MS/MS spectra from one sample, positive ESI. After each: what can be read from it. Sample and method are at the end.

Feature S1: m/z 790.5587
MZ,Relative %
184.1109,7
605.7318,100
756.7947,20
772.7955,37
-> Ion formula probably C42H81NO10P+. This scan alone may not settle the call. Some main peaks are unassigned, so the spectrum may be mixed. Retention 2173 s.

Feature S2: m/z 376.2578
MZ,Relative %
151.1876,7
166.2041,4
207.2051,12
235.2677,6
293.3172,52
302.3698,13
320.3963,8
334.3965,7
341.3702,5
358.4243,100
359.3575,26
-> Ion formula probably C21H34N3O3+. This scan alone may not settle the call. Retention 2179 s.

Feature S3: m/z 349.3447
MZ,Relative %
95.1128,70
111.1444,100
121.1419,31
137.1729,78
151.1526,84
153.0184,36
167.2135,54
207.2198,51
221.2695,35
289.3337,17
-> Composition C24H45O+; not identified further. This scan alone may not settle the call. Some main peaks are unassigned, so the spectrum may be mixed. Retention 2526 s.

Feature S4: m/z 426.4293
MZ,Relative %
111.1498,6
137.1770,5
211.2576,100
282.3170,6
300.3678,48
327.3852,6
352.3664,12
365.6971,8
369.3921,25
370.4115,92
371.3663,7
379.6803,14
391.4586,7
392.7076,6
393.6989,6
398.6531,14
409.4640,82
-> Composition C27H56NO2+; not identified further. This scan alone may not settle the call. Some main peaks are unassigned, so the spectrum may be mixed. Retention 2217 s.

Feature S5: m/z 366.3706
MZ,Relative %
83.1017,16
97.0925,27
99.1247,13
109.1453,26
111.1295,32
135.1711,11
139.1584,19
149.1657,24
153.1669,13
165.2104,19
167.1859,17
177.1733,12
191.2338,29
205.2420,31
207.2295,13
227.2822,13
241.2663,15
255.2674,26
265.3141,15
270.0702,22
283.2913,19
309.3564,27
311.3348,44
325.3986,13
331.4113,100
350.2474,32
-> Composition C24H48NO+; not identified further. This scan alone may not settle the call. Some main peaks are unassigned, so the spectrum may be mixed. Retention 2396 s.

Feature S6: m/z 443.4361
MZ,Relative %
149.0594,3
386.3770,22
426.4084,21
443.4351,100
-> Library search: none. Formula candidates: C30H55N2+, score 0.86. Top candidate: [M+H]+ of C30H54N2. Under C30H55N2+: peaks explained: 426.4084 C30H52N+, 386.3770 C27H48N+. Precursor loses NH3 to 426.4084. Retention 2244 s.

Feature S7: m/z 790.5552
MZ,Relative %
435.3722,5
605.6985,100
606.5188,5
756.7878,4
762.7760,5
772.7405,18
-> Composition C42H81NO10P+; not identified further. This scan alone may not settle the call. Some main peaks are unassigned, so the spectrum may be mixed. Retention 2487 s.

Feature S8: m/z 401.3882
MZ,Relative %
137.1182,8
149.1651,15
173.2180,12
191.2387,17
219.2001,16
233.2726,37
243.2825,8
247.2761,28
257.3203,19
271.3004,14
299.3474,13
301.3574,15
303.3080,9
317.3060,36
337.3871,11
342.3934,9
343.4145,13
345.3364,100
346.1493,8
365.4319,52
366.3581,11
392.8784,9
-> Composition C27H49N2+; not identified further. This scan alone may not settle the call. Some main peaks are unassigned, so the spectrum may be mixed. Retention 2103 s.

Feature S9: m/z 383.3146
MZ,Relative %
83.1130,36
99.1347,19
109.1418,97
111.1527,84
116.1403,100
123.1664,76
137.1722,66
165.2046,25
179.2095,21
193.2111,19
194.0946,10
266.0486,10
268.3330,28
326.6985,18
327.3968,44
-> Ion formula probably C23H43O4+. This scan alone may not settle the call. Some main peaks are unassigned, so the spectrum may be mixed. Retention 2118 s.

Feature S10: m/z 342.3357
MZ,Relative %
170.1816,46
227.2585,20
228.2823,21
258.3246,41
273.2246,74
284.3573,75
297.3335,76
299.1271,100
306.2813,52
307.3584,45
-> Ion formula probably C21H44NO2+. Some main peaks are unassigned, so the spectrum may be mixed. Retention 2119 s.

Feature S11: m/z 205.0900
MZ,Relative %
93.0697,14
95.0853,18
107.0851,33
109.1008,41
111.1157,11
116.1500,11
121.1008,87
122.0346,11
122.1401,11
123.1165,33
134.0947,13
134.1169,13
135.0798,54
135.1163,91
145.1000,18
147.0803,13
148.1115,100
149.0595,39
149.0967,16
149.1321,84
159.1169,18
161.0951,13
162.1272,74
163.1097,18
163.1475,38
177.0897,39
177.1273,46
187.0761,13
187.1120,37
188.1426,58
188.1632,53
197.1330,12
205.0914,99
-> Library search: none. No formula scored well. Fragments with one fitting formula: 134.1169 C6H16NO2+, 123.1165 C9H15+, 111.1157 C8H15+, 109.1008 C8H13+, 95.0853 C7H11+. Retention 2558 s.

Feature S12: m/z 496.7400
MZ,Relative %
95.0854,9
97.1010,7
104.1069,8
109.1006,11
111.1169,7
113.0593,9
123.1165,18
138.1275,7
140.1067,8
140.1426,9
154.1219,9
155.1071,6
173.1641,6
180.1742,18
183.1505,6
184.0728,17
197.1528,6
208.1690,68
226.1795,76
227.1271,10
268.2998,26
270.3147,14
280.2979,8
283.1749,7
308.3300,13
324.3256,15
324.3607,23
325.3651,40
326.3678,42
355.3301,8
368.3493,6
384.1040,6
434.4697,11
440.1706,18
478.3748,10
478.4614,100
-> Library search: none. No formula scored well. Fragments with one fitting formula: 155.1071 C9H15O2+, 140.1426 C9H18N+, 138.1275 C9H16N+, 123.1165 C9H15+, 111.1169 C8H15+, 109.1006 C8H13+, 104.1069 C5H14NO+, 97.1010 C7H13+, 95.0854 C7H11+. Retention 2452 s.

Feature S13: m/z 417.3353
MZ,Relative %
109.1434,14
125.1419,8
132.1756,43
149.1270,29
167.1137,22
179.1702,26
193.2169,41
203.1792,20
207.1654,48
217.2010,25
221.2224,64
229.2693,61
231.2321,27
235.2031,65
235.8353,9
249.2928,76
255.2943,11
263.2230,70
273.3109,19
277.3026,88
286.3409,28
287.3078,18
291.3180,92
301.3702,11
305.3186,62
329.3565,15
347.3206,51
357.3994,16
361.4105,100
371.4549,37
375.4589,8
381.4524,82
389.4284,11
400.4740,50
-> Ion formula probably C27H45O3+. Some main peaks are unassigned, so the spectrum may be mixed. Retention 2161 s.

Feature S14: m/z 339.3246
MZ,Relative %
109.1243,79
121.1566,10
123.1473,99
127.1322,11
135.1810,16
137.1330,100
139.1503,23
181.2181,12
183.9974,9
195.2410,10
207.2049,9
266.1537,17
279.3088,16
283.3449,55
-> Composition C22H43O2+; not identified further. Some main peaks are unassigned, so the spectrum may be mixed. Retention 2570 s.

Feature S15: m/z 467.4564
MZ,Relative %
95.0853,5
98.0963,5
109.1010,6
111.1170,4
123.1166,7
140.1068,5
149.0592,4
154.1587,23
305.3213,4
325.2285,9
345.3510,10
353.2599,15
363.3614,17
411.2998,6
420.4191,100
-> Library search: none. No formula scored well. Fragments with one fitting formula: 154.1587 C10H20N+, 123.1166 C9H15+, 109.1010 C8H13+, 95.0853 C7H11+. Retention 2264 s.

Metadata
Organism: Homo sapiens
Instrument: LTQ Orbitrap Velos
Preparation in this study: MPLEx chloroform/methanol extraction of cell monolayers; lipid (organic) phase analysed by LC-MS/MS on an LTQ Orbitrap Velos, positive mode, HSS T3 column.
Time: 24 h
Method: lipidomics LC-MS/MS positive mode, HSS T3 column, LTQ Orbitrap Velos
Treatment: icMERS-CoV infection
Material: primary human airway epithelial cells
Study: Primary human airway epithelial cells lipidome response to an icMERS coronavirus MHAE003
